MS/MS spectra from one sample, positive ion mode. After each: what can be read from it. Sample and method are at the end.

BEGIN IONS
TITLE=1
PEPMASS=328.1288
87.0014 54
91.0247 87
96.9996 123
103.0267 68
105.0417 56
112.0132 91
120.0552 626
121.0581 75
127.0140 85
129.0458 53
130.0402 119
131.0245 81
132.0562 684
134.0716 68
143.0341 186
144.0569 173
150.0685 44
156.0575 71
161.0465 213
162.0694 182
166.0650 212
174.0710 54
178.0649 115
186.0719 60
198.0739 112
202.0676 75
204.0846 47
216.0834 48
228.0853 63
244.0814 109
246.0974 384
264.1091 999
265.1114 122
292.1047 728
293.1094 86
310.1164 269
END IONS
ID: Mass differences fit H2O to 310.1164. By mass alone: 120.0552 C6H6N3+. Retention 36 s.

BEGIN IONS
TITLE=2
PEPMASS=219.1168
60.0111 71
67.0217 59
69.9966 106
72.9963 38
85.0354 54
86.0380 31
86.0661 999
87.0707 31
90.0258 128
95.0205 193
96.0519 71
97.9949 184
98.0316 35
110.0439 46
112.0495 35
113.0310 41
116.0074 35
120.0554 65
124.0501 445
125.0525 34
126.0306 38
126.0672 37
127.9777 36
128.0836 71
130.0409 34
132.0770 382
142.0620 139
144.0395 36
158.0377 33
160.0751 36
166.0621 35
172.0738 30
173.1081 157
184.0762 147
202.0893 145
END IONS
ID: Mass differences fit NH3 to 202.0893. Retention 39 s.

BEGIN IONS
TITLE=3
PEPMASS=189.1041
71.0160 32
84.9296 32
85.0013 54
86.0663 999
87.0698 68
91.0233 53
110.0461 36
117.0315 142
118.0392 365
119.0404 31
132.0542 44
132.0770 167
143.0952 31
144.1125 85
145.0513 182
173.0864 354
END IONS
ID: Unknown. Retention 43 s.

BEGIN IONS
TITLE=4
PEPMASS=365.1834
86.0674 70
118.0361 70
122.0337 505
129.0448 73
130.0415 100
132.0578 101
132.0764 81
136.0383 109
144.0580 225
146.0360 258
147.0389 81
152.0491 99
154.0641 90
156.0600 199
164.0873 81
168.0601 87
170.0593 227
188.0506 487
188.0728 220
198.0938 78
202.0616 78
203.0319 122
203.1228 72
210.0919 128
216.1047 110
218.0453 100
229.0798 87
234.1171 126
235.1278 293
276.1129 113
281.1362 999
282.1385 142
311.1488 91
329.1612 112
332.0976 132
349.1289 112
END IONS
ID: Mass differences fit 2 H2O to 329.1612. By mass alone: 129.0448 C8H5N2+. Retention 49 s.

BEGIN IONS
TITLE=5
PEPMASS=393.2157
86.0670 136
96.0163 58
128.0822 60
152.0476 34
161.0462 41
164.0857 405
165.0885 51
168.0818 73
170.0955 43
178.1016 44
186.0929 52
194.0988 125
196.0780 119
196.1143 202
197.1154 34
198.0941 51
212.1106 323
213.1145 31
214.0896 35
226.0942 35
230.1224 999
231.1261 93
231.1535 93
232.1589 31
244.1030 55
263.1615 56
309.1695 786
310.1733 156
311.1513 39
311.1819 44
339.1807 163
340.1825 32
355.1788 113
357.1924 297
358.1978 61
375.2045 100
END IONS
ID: Mass differences fit H2O to 375.2045, 2 H2O to 357.1924. Retention 52 s.

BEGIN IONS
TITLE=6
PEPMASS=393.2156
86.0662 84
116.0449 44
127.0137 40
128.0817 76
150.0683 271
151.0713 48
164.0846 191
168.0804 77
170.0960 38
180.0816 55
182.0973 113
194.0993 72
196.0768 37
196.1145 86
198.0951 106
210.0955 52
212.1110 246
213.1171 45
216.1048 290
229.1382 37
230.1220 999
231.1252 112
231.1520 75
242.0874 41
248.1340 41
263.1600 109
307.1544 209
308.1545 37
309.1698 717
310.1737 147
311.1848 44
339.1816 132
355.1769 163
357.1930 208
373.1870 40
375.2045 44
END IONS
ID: Mass differences fit 2 H2O to 357.1930, 3 H2O to 339.1816. By mass alone: 128.0817 C5H10N3O+. Retention 59 s.

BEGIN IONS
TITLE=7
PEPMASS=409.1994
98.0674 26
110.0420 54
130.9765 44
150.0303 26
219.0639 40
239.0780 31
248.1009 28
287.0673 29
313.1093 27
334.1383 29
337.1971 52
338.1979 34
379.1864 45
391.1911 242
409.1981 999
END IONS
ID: Ion formula probably C23H30NaO5+. Retention 83 s.

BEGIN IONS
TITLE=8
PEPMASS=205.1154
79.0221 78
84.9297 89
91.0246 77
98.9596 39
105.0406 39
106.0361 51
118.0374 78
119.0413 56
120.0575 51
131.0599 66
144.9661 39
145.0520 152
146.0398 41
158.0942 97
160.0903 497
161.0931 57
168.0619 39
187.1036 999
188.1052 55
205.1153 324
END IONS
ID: Mass differences fit H2O to 187.1036. Retention 84 s.

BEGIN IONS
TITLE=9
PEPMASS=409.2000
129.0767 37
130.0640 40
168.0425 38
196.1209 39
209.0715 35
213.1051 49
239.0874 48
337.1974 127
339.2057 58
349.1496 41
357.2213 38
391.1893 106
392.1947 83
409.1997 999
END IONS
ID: Ion C23H30NaO5+, likely [M+Na]+ of C23H30O5; structure open. Retention 85 s.

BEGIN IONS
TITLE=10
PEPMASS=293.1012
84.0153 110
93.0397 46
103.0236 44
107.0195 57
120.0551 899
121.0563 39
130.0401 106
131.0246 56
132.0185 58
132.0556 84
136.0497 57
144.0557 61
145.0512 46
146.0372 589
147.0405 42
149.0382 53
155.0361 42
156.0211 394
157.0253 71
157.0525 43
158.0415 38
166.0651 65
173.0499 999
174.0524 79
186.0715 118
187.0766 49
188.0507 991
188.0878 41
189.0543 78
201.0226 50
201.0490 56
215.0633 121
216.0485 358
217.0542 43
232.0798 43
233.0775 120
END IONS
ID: By mass alone: 132.0556 C7H6N3+, 120.0551 C6H6N3+. Retention 90 s.

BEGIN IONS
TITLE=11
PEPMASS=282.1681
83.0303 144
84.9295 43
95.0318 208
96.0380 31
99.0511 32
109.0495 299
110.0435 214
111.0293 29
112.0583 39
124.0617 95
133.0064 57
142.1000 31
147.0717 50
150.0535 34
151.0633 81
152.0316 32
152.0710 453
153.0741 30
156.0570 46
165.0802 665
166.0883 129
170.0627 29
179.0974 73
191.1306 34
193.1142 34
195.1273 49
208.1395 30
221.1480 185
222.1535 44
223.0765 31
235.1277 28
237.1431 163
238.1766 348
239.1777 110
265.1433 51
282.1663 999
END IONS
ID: Mass differences fit CO2 to 238.1766. Retention 93 s.

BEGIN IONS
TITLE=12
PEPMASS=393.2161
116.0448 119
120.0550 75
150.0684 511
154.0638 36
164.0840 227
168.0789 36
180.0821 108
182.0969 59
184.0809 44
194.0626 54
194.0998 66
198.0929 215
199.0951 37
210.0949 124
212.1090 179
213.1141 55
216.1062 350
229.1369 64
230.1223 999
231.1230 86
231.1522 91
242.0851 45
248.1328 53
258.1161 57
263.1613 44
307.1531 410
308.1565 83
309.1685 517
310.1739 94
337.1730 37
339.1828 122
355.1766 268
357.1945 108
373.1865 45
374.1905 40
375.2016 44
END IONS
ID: Mass differences fit 2 H2O to 357.1945, 3 H2O to 339.1828. By mass alone: 120.0550 C6H6N3+. Retention 94 s.

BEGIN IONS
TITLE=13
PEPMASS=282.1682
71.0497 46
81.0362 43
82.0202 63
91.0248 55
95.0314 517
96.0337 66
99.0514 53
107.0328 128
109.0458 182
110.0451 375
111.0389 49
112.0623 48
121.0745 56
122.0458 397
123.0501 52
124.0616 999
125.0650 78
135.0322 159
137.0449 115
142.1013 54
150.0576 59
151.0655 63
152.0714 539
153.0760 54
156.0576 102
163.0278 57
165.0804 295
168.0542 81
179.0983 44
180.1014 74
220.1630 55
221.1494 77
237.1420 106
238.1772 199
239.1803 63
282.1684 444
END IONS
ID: Mass differences fit CO2 to 238.1772. Retention 96 s.

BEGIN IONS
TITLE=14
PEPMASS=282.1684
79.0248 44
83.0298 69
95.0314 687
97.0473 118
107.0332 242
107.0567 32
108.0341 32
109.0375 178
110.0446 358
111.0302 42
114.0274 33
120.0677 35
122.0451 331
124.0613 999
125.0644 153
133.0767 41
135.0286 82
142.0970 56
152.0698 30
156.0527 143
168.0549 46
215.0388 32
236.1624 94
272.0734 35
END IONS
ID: By mass alone: 107.0332 C3H7O4+. Retention 99 s.

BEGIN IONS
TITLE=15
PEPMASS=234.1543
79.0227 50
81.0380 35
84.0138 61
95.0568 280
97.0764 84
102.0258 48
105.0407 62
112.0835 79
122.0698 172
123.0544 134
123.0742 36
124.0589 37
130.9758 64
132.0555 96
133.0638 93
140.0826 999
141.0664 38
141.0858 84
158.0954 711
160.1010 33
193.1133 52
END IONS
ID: No annotation. Retention 101 s.

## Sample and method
Sample origin: Cortinarius anomalus
Mass spectrometer: impact HD
Run details: material: mushroom fruiting body tissue; setting: wild collected, mushroom festival, rural; extract: methanol
Data set: Mount Pisgah Mushrooms 2019 Samples
Keywords: Mushrooms, Mount Pisgah
Accession: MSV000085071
